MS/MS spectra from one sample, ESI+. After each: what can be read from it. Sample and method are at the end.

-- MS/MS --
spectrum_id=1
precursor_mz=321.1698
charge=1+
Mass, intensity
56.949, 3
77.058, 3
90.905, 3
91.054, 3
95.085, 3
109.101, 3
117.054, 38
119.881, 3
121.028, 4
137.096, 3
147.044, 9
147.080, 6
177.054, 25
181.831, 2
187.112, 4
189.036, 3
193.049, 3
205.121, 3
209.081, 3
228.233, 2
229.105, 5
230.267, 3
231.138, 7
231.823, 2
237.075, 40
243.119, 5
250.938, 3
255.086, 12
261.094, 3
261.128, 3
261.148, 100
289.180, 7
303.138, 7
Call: Ion C18H25O5+, likely [M+H]+ of C18H24O5; structure open. Estimated probability 0.86. Retention 460 s.
Annotated peaks: 117.054 C5H9O3+; 121.028 C7H5O2+; 147.044 C9H7O2+; 147.080 C10H11O+; 177.054 C10H9O3+; 187.112 C13H15O+; 231.138 C15H19O2+ loss of C3H6O3; 237.075 C12H13O5+ loss of C6H12; 261.148 C16H21O3+ loss of C2H4O2

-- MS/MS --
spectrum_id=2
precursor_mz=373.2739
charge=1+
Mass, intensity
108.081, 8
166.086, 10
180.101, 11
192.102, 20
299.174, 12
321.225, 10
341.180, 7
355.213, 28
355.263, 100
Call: Tentative composition C24H37O3+. Retention 461 s.

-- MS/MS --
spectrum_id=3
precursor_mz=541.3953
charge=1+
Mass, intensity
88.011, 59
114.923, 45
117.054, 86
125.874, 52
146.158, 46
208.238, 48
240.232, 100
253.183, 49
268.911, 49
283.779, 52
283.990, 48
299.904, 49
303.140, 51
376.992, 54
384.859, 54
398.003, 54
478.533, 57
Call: Tentative composition C27H57O10+. A better scan would help confirm this. Retention 464 s.

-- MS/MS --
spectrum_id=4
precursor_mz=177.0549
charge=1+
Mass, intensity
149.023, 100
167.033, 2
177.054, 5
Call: The ion is C10H9O3+. Estimated probability 0.95. Retention 466 s.
Possible structures for C10H10O4 [M+H-H2O]+ (probability): Monoethyl phthalate, CCOC(=O)c1ccccc1C(=O)O, p=0.30; other, p=0.70
Annotated peaks: 149.023 C8H5O3+ loss of C2H4; 177.054 C10H9O3+ precursor

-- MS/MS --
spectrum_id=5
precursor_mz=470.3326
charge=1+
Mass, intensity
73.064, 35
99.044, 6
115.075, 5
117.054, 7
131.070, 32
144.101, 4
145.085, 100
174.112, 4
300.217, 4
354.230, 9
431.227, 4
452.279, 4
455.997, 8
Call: Ion C22H48NO9+, likely [M+NH4]+ of C22H44O9; structure open. Estimated probability 0.75. Retention 467 s.
Possible structures for C22H44O9 [M+NH4]+ (probability): CCOC(=O)CCOCCOCCOCCOCCOCCOCCOCC(C)CC, p=0.13; CCCCCOCCOCCOCCOCCOCCOCCOCCC(=O)OCC, p=0.05; other, p=0.82
Annotated peaks: 73.064 C4H9O+; 99.044 C5H7O2+; 115.075 C6H11O2+; 117.054 C5H9O3+; 131.070 C6H11O3+; 145.085 C7H13O3+; 174.112 C8H16NO3+

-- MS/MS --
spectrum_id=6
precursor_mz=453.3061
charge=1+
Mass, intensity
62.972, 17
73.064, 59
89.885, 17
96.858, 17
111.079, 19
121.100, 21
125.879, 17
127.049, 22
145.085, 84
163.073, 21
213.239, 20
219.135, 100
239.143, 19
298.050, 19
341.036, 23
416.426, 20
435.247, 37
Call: Low-mass fragments fit 145.085 C7H13O3+, 73.064 C4H9O+. Retention 467 s.

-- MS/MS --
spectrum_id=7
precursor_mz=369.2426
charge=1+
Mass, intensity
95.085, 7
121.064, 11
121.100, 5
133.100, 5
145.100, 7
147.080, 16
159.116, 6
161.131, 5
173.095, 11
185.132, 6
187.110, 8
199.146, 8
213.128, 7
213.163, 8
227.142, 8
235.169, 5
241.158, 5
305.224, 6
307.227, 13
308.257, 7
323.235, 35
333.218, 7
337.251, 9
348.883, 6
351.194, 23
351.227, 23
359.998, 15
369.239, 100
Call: Losses from the precursor: CH2O2 to 323.235, CH2O2 + H2O to 305.224. Low-mass fragments fit 173.095 C12H13O+, 159.116 C12H15+, 145.100 C11H13+, 121.100 C9H13+, 121.064 C8H9O+, 95.085 C7H11+. Retention 470 s.

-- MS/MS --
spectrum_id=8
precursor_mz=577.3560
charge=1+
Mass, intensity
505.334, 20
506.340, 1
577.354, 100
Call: Tentatively CCCCCCCCOCCOCCOCCOCCOCCOCCOCCOCCOCCC(=O)O (C27H54O11, [M+Na]+). Estimated probability 0.51. Retention 471 s.
Possible structures for C27H54O11 [M+Na]+ (probability): CCCCCCCCOCCOCCOCCOCCOCCOCCOCCOCCOCCC(=O)O, p=0.51; other, p=0.49

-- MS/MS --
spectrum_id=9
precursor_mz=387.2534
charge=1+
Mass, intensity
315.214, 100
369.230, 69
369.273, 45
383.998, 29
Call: The ion is C24H35O4+. A better scan would help confirm this. Retention 472 s.

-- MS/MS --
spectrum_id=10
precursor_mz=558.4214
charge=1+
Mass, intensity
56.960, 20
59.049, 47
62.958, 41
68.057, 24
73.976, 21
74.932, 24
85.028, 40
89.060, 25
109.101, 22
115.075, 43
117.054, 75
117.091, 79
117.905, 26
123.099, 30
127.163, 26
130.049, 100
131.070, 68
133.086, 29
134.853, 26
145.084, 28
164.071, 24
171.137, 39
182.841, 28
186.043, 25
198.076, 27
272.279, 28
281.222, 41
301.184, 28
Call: The ion is C27H60NO10+. A better scan would help confirm this. Estimated probability 0.96. Retention 476 s.
Annotated peaks: 59.049 C3H7O+; 85.028 C4H5O2+; 89.060 C4H9O2+; 109.101 C8H13+; 115.075 C6H11O2+; 117.054 C5H9O3+; 117.091 C6H13O2+; 131.070 C6H11O3+; 133.086 C6H13O3+; 145.084 C7H13O3+; 164.071 C9H10NO2+; 171.137 C10H19O2+

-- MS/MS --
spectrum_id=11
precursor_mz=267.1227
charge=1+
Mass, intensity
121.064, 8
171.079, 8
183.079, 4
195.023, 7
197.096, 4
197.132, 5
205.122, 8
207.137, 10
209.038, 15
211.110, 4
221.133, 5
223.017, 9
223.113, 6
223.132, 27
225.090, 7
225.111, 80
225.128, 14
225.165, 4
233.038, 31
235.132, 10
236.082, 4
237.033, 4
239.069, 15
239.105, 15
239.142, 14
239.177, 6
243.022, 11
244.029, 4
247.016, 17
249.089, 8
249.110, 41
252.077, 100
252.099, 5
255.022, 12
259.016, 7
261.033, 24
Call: Losses from the precursor: H2O to 249.110, C2H2O to 225.111, CO2 to 223.132. Low-mass fragments fit 121.064 C8H9O+. Retention 476 s.

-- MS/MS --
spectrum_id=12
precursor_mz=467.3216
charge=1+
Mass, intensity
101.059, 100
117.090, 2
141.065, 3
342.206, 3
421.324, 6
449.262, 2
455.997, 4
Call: Tentative composition C23H47O9+. Another ion of the same compound would help confirm this. Estimated probability 0.80. Retention 478 s.
Annotated peaks: 101.059 C5H9O2+

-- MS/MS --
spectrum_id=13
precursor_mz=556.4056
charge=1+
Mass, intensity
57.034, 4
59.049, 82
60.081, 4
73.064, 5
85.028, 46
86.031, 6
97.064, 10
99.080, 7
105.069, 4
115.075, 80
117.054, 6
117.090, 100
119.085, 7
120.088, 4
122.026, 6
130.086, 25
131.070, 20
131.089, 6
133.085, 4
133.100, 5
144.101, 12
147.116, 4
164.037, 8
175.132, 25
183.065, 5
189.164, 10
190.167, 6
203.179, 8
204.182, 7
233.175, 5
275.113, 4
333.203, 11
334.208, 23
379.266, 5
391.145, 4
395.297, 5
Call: The ion is C27H58NO10+. A better scan would help confirm this. Estimated probability 0.94. Retention 481 s.
Annotated peaks: 59.049 C3H7O+; 73.064 C4H9O+; 85.028 C4H5O2+; 97.064 C6H9O+; 99.080 C6H11O+; 105.069 C8H9+; 115.075 C6H11O2+; 117.054 C5H9O3+; 117.090 C6H13O2+; 119.085 C9H11+; 131.070 C6H11O3+; 133.085 C6H13O3+; 133.100 C10H13+; 147.116 C11H15+; 175.132 C9H19O3+; 183.065 C9H11O4+; 189.164 C14H21+; 203.179 C15H23+; 233.175 C12H25O4+

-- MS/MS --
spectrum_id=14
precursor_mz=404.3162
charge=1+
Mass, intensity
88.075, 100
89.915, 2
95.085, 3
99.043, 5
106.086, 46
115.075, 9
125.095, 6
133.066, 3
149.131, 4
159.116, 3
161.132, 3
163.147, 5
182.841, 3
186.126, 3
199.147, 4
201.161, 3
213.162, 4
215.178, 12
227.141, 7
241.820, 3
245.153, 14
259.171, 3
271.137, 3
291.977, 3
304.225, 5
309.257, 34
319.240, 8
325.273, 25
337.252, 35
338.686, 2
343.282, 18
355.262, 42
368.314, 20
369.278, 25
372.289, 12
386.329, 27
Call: Tentative composition C25H42NO3+. Estimated probability 0.65. Retention 485 s.
Annotated peaks: 99.043 C5H7O2+; 115.075 C6H11O2+; 125.095 C8H13O+; 163.147 C12H19+; 213.162 C16H21+; 215.178 C16H23+; 245.153 C16H21O2+; 304.225 C19H30NO2+; 309.257 C23H33+ loss of C2H9NO3; 319.240 C24H31+ loss of CH11NO3; 337.252 C24H33O+ loss of CH9NO2; 355.262 C24H35O2+ loss of CH7NO; 369.278 C25H37O2+ loss of H2O + NH3; 372.289 C24H38NO2+ loss of CH4O

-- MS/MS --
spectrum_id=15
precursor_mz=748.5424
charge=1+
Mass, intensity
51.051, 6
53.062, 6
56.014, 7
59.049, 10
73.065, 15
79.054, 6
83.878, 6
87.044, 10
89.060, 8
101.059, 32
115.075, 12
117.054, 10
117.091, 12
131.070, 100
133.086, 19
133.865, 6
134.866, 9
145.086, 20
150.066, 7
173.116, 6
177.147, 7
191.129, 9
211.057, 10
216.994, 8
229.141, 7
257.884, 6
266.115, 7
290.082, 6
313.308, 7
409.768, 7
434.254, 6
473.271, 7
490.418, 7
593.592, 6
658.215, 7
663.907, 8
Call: Ion C36H78NO14+, likely [M+NH4]+ of C36H74O14; structure open. A better scan would help confirm this. Estimated probability 0.75. Retention 488 s.
Annotated peaks: 59.049 C3H7O+; 73.065 C4H9O+; 79.054 C6H7+; 87.044 C4H7O2+; 89.060 C4H9O2+; 101.059 C5H9O2+; 115.075 C6H11O2+; 117.054 C5H9O3+; 117.091 C6H13O2+; 131.070 C6H11O3+; 133.086 C6H13O3+; 145.086 C7H13O3+; 173.116 C9H17O3+; 177.147 C9H21O3+; 313.308 C20H41O2+

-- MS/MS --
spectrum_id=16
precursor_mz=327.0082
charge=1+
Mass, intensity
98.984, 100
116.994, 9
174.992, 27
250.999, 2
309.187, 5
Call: Tentative composition C9H19Cl3O4P+. Likely class: Organic phosphoric acids and derivatives. Estimated probability 0.88. Retention 489 s.
Possible structures for C9H18Cl3O4P [M+H]+ (probability): Tris(1-chloro-2-propyl)phosphate, CC(CCl)OP(=O)(OC(C)CCl)OC(C)CCl, p=0.30; Tris(2-chloropropyl) phosphate, CC(Cl)COP(=O)(OCC(C)Cl)OCC(C)Cl, p=0.04; other, p=0.66

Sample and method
Source given for the study: environmental samples
Acquired on: LTQ Orbitrap Elite
Preparation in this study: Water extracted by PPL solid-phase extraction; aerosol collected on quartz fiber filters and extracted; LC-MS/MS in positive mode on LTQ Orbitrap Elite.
Material: seawater or river water
Extract: PPL solid-phase extraction
Method: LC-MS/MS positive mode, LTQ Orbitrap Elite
Site: Tijuana River
Latitude and longitude as deposited: 32.55 N, 117.08 W
Setting: river water (Tijuana River)
Study: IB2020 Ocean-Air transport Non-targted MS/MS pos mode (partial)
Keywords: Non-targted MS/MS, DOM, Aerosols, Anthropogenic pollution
